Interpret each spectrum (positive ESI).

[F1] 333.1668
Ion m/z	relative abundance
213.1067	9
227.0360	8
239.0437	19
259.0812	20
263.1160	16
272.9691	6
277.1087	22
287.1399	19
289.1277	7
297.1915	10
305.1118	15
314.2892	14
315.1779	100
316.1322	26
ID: Tentative composition C17H26NaO5+. A better scan would help confirm this. Some main peaks are unassigned, so the spectrum may be mixed. Observed at 567 s.

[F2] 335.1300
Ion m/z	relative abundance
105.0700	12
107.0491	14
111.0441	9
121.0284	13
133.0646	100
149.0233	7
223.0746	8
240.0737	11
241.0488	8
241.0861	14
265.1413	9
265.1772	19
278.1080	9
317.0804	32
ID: Low-mass fragments fit 111.0441 C6H7O2+, 107.0491 C7H7O+, 105.0700 C8H9+. No confident formula. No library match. Observed at 567 s.

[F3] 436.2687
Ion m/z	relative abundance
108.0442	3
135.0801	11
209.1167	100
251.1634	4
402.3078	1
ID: [M+NH4]+ of C24H34O6, probably CC(C)OCC(O)COc1ccc(C(C)(C)c2ccc(OCC(O)CO)cc2)cc1. Likely class: Benzene and substituted derivatives. Observed at 569 s.
Candidates for C24H34O6 [M+NH4]+, with the chance of each: CC(C)OCC(O)COc1ccc(C(C)(C)c2ccc(OCC(O)CO)cc2)cc1 78%; other 22%
Annotated peaks: 135.0801: C9H11O+; 209.1167: C12H17O3+; 251.1634: C15H23O3+

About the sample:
Species: Homo sapiens
Instrument: LTQ Orbitrap Velos
Preparation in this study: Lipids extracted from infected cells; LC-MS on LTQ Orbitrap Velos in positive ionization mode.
Time: 60 h post-infection
Strain: 2B4
Dose: MOI 5
Treatment: icSARS-CoV infection
Material: cells
Method: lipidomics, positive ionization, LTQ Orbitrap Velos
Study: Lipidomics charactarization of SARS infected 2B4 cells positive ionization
Tags: proteomics
Accession: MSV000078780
